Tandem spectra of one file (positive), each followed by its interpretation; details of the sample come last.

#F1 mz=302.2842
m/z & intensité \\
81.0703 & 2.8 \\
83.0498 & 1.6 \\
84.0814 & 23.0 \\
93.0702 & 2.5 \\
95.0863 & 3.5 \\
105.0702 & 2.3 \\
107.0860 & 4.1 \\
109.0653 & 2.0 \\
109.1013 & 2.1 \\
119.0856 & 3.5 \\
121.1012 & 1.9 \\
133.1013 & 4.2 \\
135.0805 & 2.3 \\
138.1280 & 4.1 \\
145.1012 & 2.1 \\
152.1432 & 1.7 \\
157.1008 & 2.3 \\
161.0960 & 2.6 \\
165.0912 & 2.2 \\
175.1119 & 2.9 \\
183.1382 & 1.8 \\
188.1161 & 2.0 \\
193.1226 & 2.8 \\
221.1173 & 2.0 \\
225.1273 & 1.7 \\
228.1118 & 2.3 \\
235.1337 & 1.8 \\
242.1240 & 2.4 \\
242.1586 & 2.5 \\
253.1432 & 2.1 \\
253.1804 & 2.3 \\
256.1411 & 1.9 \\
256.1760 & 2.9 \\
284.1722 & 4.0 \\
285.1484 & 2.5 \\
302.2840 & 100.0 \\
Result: Tentative composition C21H36N+. (p = 0.83). Observed at 573 s.
Peak formulas, by exact mass: 81.0703 C6H9+ | 84.0814 C5H10N+ | 93.0702 C7H9+ | 95.0863 C7H11+ | 105.0702 C8H9+ | 107.0860 C8H11+ | 109.1013 C8H13+ | 119.0856 C9H11+ | 121.1012 C9H13+ | 138.1280 C9H16N+ | 152.1432 C10H18N+ | 157.1008 C12H13+ | 302.2840 C21H36N+ (precursor)
Chance of each structure for C21H35N [M+H]+: 0.13 CC(=N)C1CCC2C3CCC4CCCCC4(C)C3CCC12C | 0.08 CC=C(C1=CCC=C(CCCCC(C)CC)CC=C1)N(C)C | 0.04 CC(=N)C1CCC2C3CCC4CC(C)CCC4C3CCC12C | 0.75 none of these

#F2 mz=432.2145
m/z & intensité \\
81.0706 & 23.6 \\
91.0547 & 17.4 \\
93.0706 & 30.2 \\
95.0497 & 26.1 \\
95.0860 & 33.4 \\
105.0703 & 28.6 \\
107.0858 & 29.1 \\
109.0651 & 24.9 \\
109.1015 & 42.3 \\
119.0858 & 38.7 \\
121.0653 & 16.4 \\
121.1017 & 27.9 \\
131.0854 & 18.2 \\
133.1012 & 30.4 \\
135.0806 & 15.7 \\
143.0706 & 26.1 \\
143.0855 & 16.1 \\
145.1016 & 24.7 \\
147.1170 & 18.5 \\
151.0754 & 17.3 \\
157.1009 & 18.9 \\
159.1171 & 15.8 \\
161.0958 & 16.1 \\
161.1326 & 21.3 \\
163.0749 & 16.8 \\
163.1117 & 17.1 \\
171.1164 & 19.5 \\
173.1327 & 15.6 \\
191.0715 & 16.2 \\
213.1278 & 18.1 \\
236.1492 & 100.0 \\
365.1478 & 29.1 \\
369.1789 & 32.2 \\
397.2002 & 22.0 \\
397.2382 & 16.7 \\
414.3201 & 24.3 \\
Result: Small ions: 173.1327 C13H17+, 163.1117 C11H15O+, 161.1326 C12H17+, 159.1171 C12H15+, 147.1170 C11H15+, 143.0855 C11H11+, 143.0706 C7H11O3+, 135.0806 C9H11O+, 131.0854 C10H11+, 121.1017 C9H13+, 121.0653 C8H9O+, 119.0858 C9H11+, 109.1015 C8H13+, 109.0651 C7H9O+, 107.0858 C8H11+, 105.0703 C8H9+, 95.0860 C7H11+, 95.0497 C6H7O+, 93.0706 C7H9+, 91.0547 C7H7+, 81.0706 C6H9+. Ranked ion formulas (unconfirmed): C20H35NO7P+ (score 0.24, explains 82%). Observed at 577 s.

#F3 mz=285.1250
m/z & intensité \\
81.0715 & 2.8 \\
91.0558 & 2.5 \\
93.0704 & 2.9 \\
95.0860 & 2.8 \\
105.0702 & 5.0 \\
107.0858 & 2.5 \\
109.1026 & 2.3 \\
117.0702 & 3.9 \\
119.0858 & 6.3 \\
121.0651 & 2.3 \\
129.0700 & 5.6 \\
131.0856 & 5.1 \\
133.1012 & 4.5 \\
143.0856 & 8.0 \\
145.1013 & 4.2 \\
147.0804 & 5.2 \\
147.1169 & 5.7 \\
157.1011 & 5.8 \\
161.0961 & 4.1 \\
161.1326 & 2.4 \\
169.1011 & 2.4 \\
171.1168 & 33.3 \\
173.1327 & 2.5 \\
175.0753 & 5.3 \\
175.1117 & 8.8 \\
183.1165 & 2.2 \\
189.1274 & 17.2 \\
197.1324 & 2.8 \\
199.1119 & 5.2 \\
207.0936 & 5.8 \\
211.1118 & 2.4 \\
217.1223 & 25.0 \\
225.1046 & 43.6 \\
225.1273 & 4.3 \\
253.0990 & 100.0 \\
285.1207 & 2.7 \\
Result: Tentative composition C15H22ClO3+. (p = 0.64). Observed at 577 s.
Peak formulas, by exact mass: 105.0702 C8H9+ | 119.0858 C9H11+ | 129.0700 C10H9+ | 131.0856 C10H11+ | 143.0856 C11H11+ | 147.0804 C10H11O+ | 147.1169 C11H15+ | 157.1011 C12H13+ | 161.0961 C11H13O+ | 171.1168 C13H15+ | 175.1117 C12H15O+ | 189.1274 C13H17O+ (loss of C2H5ClO2) | 199.1119 C14H15O+ (loss of CH7ClO2) | 207.0936 C13H16Cl+ (loss of C2H6O3) | 217.1223 C14H17O2+ (loss of CH5ClO) | 225.1046 C13H18ClO+ (loss of C2H4O2) | 253.0990 C14H18ClO2+ (loss of CH4O)

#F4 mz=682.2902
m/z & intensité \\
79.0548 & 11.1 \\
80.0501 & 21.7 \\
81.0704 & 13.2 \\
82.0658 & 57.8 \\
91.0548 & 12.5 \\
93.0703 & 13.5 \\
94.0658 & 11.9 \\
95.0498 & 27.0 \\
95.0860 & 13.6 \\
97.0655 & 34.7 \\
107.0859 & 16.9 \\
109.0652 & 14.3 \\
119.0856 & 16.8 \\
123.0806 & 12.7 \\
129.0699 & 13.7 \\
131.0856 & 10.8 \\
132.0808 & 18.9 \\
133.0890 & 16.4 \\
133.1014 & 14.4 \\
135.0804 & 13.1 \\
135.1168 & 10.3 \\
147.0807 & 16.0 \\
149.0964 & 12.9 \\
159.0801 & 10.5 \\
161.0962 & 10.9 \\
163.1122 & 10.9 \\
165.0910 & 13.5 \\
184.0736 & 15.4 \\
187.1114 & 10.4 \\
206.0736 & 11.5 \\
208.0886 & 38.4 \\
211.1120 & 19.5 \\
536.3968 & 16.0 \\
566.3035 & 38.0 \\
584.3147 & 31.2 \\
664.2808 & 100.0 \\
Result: Precursor loses H2O to 664.2808, H3PO4 to 584.3147. Small ions: 163.1122 C11H15O+, 149.0964 C10H13O+, 135.1168 C10H15+, 135.0804 C9H11O+, 132.0808 C9H10N+, 131.0856 C10H11+, 129.0699 C10H9+, 123.0806 C8H11O+, 119.0856 C9H11+, 109.0652 C7H9O+, 107.0859 C8H11+, 97.0655 C6H9O+, 95.0860 C7H11+, 95.0498 C6H7O+, 94.0658 C6H8N+, 93.0703 C7H9+, 91.0548 C7H7+, 82.0658 C5H8N+, 81.0704 C6H9+, 80.0501 C5H6N+, 79.0548 C6H7+. Observed at 578 s.

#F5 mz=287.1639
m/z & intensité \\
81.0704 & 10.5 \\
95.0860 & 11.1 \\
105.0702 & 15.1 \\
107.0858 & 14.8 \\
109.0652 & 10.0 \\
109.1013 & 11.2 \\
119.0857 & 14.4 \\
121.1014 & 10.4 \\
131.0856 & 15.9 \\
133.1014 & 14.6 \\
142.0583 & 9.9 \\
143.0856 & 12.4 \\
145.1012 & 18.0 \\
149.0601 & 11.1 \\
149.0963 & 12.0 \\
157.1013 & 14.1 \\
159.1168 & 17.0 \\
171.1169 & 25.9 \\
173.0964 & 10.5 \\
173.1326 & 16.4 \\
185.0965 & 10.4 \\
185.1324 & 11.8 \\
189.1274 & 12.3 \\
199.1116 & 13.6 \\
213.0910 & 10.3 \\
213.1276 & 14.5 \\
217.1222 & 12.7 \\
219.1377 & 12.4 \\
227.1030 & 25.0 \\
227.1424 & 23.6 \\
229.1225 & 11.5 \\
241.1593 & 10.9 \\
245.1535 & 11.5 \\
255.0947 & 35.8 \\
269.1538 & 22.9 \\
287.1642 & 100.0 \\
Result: Composition C18H23O3+; not identified further. (p = 1.00). Observed at 578 s.
Peak formulas, by exact mass: 81.0704 C6H9+ | 95.0860 C7H11+ | 105.0702 C8H9+ | 107.0858 C8H11+ | 109.0652 C7H9O+ | 109.1013 C8H13+ | 119.0857 C9H11+ | 121.1014 C9H13+ | 131.0856 C10H11+ | 143.0856 C11H11+ | 149.0601 C9H9O2+ | 149.0963 C10H13O+ | 157.1013 C12H13+ | 159.1168 C12H15+ | 171.1169 C13H15+ | 173.0964 C12H13O+ | 173.1326 C13H17+ | 185.0965 C13H13O+ | 185.1324 C14H17+ | 189.1274 C13H17O+ (loss of C5H6O2) | 199.1116 C14H15O+ (loss of C4H8O2) | 213.0910 C14H13O2+ (loss of C4H10O) | 213.1276 C15H17O+ (loss of C3H6O2) | 217.1222 C14H17O2+ (loss of C4H6O) | 219.1377 C14H19O2+ (loss of C4H4O) | 229.1225 C15H17O2+ (loss of C3H6O) | 241.1593 C17H21O+ (loss of CH2O2) | 245.1535 C16H21O2+ (loss of C2H2O) | 269.1538 C18H21O2+ (loss of H2O) | 287.1642 C18H23O3+ (precursor)

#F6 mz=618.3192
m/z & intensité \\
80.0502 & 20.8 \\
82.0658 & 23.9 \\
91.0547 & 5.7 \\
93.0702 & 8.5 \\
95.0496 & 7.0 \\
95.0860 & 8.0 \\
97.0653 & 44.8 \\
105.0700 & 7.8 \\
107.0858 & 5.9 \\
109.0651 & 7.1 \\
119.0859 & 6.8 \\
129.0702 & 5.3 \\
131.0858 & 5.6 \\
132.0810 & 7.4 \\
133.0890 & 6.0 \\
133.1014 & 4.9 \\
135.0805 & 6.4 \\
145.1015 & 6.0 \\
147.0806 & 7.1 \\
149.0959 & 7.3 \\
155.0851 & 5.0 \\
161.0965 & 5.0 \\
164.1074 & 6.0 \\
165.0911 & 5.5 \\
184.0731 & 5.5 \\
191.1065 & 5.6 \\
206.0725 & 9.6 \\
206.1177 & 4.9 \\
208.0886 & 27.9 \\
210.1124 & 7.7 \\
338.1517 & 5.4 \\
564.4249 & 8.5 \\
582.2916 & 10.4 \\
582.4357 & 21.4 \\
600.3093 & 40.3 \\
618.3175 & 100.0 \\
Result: Precursor loses H2O to 600.3093. Ranked ion formulas (unconfirmed): C33H49NO8P+ (score 0.84, explains 85%); C34H49ClNO7+ (score 0.09, explains 85%). If right, neutral C33H48NO8P, [M+H]+. If C33H49NO8P+: fragment formulas: 600.3093 C33H47NO7P+, 338.1517 C17H25NO4P+, 210.1124 C11H16NO3+, 206.1177 C12H16NO2+, 191.1065 C12H15O2+, 184.0731 C5H15NO4P+, 165.0911 C10H13O2+, 164.1074 C10H14NO+, 161.0965 C11H13O+, 155.0851 C12H11+, 149.0959 C10H13O+, 147.0806 C10H11O+, 135.0805 C9H11O+, 132.0810 C9H10N+, 131.0858 C10H11+, 129.0702 C10H9+, 119.0859 C9H11+, 109.0651 C7H9O+, 107.0858 C8H11+, 105.0700 C8H9+, 97.0653 C6H9O+, 95.0860 C7H11+, 95.0496 C6H7O+, 93.0702 C7H9+, 91.0547 C7H7+, 82.0658 C5H8N+, 80.0502 C5H6N+. Observed at 579 s.

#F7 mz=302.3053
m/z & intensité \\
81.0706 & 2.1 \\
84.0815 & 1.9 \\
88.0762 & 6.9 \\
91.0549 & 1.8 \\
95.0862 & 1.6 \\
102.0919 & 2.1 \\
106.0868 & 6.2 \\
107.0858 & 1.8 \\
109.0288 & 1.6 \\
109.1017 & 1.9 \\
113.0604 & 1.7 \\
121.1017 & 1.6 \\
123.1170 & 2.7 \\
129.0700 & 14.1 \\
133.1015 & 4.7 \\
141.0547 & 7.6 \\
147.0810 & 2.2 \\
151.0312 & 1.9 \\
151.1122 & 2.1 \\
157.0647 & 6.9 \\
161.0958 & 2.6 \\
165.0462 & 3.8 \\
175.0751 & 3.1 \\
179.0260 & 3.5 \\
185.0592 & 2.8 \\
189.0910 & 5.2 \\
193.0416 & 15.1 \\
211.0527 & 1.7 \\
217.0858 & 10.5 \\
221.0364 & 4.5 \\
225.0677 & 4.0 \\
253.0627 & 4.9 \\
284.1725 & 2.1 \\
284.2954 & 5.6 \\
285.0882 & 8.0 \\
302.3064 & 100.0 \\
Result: Composition C18H40NO2+; not identified further. Observed at 581 s.

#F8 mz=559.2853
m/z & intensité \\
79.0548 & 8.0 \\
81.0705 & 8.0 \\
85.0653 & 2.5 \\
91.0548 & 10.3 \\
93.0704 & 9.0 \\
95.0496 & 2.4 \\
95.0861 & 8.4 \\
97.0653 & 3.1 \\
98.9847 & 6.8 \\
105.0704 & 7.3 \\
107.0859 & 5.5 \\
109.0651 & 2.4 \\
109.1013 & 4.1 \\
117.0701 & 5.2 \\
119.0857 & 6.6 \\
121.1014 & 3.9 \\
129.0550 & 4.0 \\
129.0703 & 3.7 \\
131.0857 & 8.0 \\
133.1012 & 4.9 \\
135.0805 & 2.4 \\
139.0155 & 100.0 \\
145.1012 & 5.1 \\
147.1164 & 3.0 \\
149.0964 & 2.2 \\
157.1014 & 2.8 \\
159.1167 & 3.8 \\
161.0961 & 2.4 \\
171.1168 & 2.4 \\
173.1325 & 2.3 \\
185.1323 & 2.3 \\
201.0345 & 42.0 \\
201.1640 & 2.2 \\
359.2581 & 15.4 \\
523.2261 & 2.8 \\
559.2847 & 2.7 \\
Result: Tentative composition C28H48O7PS+. (p = 0.85). Observed at 582 s.
Peak formulas, by exact mass: 79.0548 C6H7+ | 81.0705 C6H9+ | 91.0548 C7H7+ | 93.0704 C7H9+ | 95.0861 C7H11+ | 98.9847 H4O4P+ | 105.0704 C8H9+ | 107.0859 C8H11+ | 109.1013 C8H13+ | 117.0701 C9H9+ | 119.0857 C9H11+ | 131.0857 C10H11+ | 139.0155 C3H8O4P+ | 359.2581 C23H35O3+ | 559.2847 C28H48O7PS+ (precursor)

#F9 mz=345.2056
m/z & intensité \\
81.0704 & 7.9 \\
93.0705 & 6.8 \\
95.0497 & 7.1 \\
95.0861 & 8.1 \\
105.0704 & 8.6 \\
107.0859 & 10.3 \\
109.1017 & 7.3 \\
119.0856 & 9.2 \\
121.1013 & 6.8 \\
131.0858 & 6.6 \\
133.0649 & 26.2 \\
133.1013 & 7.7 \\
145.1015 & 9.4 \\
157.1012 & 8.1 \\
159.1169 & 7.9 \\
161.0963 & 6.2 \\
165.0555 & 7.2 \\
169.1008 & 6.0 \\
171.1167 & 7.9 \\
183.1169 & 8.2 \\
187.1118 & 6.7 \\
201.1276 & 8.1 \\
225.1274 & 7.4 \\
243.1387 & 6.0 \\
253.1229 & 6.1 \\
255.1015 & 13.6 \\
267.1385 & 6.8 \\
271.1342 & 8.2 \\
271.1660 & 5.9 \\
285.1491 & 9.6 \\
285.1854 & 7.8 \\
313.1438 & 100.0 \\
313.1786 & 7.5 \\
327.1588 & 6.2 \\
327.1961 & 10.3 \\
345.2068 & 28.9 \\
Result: Composition C21H29O4+; not identified further. Some main peaks are unassigned, so the spectrum may be mixed. Observed at 582 s.

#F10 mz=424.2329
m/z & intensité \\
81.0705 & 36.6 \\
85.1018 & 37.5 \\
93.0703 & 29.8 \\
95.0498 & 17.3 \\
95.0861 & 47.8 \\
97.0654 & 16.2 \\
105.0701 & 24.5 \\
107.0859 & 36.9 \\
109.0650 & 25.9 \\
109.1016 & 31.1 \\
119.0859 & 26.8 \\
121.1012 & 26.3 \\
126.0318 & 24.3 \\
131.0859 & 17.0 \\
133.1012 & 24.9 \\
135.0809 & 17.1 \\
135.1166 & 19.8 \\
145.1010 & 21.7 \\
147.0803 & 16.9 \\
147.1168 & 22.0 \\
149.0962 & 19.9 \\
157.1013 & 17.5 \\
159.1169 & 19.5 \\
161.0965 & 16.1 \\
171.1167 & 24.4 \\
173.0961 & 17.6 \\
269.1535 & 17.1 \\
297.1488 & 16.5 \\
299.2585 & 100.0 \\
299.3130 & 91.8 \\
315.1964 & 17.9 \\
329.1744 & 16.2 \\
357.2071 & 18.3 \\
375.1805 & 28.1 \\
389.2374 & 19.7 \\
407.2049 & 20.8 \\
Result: Likely formula C22H30O7 ([M+NH4]+, ion C22H34NO7+). A better scan would help confirm this. (p = 0.93). Observed at 583 s.
Peak formulas, by exact mass: 81.0705 C6H9+ | 85.1018 C6H13+ | 93.0703 C7H9+ | 95.0498 C6H7O+ | 95.0861 C7H11+ | 97.0654 C6H9O+ | 105.0701 C8H9+ | 107.0859 C8H11+ | 109.0650 C7H9O+ | 109.1016 C8H13+ | 119.0859 C9H11+ | 121.1012 C9H13+ | 126.0318 C6H6O3+• | 131.0859 C10H11+ | 135.0809 C9H11O+ | 135.1166 C10H15+ | 147.0803 C10H11O+ | 147.1168 C11H15+ | 149.0962 C10H13O+ | 157.1013 C12H13+ | 159.1169 C12H15+ | 161.0965 C11H13O+ | 171.1167 C13H15+ | 173.0961 C12H13O+ | 297.1488 C19H21O3+ | 315.1964 C20H27O3+ | 329.1744 C20H25O4+ (loss of C2H9NO3) | 375.1805 C21H27O6+ (loss of CH7NO)

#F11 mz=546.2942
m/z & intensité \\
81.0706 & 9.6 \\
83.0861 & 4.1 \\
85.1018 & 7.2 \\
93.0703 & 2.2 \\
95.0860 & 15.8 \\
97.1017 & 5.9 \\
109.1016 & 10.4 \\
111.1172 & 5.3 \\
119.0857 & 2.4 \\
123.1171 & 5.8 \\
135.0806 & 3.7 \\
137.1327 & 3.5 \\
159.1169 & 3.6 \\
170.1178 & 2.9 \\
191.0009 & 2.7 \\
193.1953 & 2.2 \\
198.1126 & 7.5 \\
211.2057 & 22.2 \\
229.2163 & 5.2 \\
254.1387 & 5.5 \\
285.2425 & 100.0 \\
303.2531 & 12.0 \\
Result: A weak lead: SQMG 14:0, C23H44O11S, [M+NH4]+. (p = 0.65). Observed at 583 s.
Peak formulas, by exact mass: 81.0706 C6H9+ | 83.0861 C6H11+ | 85.1018 C6H13+ | 95.0860 C7H11+ | 97.1017 C7H13+ | 109.1016 C8H13+ | 111.1172 C8H15+ | 123.1171 C9H15+ | 198.1126 C10H16NO3+ | 211.2057 C14H27O+ | 229.2163 C14H29O2+ | 254.1387 C13H20NO4+ | 285.2425 C17H33O3+ | 303.2531 C17H35O4+

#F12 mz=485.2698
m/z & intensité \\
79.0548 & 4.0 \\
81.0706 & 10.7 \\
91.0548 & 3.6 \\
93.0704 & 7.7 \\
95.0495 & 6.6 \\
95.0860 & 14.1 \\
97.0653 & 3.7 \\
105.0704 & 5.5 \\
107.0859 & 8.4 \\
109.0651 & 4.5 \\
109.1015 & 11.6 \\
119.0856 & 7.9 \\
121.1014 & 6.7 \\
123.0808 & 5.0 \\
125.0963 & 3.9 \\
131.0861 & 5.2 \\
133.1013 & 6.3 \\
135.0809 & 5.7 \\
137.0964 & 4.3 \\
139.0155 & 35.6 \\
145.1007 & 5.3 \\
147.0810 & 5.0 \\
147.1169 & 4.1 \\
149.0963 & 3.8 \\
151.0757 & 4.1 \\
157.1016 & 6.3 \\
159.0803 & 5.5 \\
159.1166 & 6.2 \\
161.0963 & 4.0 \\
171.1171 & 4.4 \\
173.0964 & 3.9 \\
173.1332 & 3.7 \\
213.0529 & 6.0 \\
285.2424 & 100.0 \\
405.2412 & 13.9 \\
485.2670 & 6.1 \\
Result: Small ions: 159.1166 C12H15+, 157.1016 C12H13+, 135.0809 C9H11O+, 131.0861 C10H11+, 121.1014 C9H13+, 119.0856 C9H11+, 109.1015 C8H13+, 107.0859 C8H11+, 105.0704 C8H9+, 95.0860 C7H11+, 95.0495 C6H7O+, 93.0704 C7H9+, 81.0706 C6H9+. Observed at 583 s.

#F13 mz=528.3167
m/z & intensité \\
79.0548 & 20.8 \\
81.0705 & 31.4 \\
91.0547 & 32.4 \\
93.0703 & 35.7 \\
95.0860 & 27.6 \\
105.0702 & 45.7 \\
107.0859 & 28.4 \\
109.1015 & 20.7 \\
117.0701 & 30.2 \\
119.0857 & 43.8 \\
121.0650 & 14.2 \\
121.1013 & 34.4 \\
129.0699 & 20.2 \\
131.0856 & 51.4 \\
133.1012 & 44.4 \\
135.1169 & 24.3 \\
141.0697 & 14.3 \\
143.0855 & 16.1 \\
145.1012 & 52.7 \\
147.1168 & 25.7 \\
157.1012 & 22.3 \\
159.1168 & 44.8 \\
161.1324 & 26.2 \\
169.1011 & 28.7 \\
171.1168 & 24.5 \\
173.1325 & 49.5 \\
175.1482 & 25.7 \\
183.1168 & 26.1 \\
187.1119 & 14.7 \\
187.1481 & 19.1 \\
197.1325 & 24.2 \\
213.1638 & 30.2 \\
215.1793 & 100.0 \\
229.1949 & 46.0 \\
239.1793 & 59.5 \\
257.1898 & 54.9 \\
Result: Tentative composition C27H46NO9+. (p = 0.60). Observed at 584 s.
Peak formulas, by exact mass: 79.0548 C6H7+ | 81.0705 C6H9+ | 91.0547 C7H7+ | 93.0703 C7H9+ | 95.0860 C7H11+ | 105.0702 C8H9+ | 107.0859 C8H11+ | 109.1015 C8H13+ | 117.0701 C9H9+ | 119.0857 C9H11+ | 121.0650 C8H9O+ | 121.1013 C9H13+ | 129.0699 C10H9+ | 131.0856 C10H11+ | 135.1169 C10H15+ | 141.0697 C11H9+ | 143.0855 C11H11+ | 147.1168 C11H15+ | 157.1012 C12H13+ | 159.1168 C12H15+ | 161.1324 C12H17+ | 169.1011 C13H13+ | 171.1168 C13H15+ | 173.1325 C13H17+ | 175.1482 C13H19+ | 183.1168 C14H15+ | 187.1119 C13H15O+ | 187.1481 C14H19+ | 197.1325 C15H17+ | 213.1638 C16H21+ | 215.1793 C16H23+ | 229.1949 C17H25+ | 239.1793 C18H23+ | 257.1898 C18H25O+

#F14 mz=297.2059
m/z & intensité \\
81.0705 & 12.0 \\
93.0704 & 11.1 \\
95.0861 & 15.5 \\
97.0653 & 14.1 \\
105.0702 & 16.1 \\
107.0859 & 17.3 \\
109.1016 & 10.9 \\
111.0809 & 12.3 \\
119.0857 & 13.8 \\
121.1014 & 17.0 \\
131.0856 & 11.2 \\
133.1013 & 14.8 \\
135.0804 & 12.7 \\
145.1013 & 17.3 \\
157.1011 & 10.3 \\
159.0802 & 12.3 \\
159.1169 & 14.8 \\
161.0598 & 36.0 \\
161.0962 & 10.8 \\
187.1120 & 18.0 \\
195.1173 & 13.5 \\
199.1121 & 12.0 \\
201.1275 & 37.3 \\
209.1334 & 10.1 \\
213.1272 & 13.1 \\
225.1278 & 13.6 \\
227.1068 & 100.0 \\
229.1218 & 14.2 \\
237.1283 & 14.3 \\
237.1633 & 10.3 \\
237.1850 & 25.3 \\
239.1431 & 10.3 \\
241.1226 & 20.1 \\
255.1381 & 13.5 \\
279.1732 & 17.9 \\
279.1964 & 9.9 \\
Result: Tentative composition C17H29O4+. (p = 0.82). Observed at 586 s.
Peak formulas, by exact mass: 81.0705 C6H9+ | 93.0704 C7H9+ | 95.0861 C7H11+ | 97.0653 C6H9O+ | 105.0702 C8H9+ | 107.0859 C8H11+ | 109.1016 C8H13+ | 111.0809 C7H11O+ | 119.0857 C9H11+ | 121.1014 C9H13+ | 131.0856 C10H11+ | 135.0804 C9H11O+ | 157.1011 C12H13+ | 159.0802 C11H11O+ | 159.1169 C12H15+ | 161.0598 C10H9O2+ | 161.0962 C11H13O+ | 195.1173 C15H15+ | 199.1121 C14H15O+ (loss of C3H14O3) | 201.1275 C14H17O+ (loss of C3H12O3) | 209.1334 C16H17+ (loss of CH12O4) | 213.1272 C15H17O+ (loss of C2H12O3) | 237.1850 C15H25O2+ (loss of C2H4O2) | 279.1964 C17H27O3+ (loss of H2O)

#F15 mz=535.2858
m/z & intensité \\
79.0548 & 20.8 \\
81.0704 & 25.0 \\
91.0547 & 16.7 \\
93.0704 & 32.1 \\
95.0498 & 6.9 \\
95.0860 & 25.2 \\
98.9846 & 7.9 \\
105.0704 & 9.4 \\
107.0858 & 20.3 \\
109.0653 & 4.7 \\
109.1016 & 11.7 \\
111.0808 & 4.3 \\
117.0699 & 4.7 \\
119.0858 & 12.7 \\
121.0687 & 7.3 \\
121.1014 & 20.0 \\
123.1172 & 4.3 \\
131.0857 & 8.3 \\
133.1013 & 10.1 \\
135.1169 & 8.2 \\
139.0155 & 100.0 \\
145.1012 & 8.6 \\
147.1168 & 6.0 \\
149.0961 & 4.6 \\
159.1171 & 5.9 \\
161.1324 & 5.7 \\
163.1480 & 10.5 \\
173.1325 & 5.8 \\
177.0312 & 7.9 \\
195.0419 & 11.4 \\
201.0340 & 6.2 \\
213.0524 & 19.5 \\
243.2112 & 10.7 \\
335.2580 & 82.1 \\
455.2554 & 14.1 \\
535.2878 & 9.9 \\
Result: Likely formula C27H44O9 ([M+Na]+, ion C27H44NaO9+). This ion alone may not settle the call. (p = 0.82). Observed at 588 s.
Peak formulas, by exact mass: 79.0548 C6H7+ | 81.0704 C6H9+ | 91.0547 C7H7+ | 93.0704 C7H9+ | 95.0498 C6H7O+ | 95.0860 C7H11+ | 105.0704 C8H9+ | 107.0858 C8H11+ | 109.0653 C7H9O+ | 109.1016 C8H13+ | 111.0808 C7H11O+ | 117.0699 C9H9+ | 119.0858 C9H11+ | 121.1014 C9H13+ | 123.1172 C9H15+ | 131.0857 C10H11+ | 135.1169 C10H15+ | 147.1168 C11H15+ | 149.0961 C10H13O+ | 159.1171 C12H15+ | 161.1324 C12H17+ | 163.1480 C12H19+ | 173.1325 C13H17+ | 213.0524 C11H10NaO3+ | 243.2112 C18H27+ | 335.2580 C21H35O3+ | 535.2878 C27H44NaO9+ (precursor)

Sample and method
Source given for the study: environmental samples
Mass spectrometer: Q Exactive
Preparation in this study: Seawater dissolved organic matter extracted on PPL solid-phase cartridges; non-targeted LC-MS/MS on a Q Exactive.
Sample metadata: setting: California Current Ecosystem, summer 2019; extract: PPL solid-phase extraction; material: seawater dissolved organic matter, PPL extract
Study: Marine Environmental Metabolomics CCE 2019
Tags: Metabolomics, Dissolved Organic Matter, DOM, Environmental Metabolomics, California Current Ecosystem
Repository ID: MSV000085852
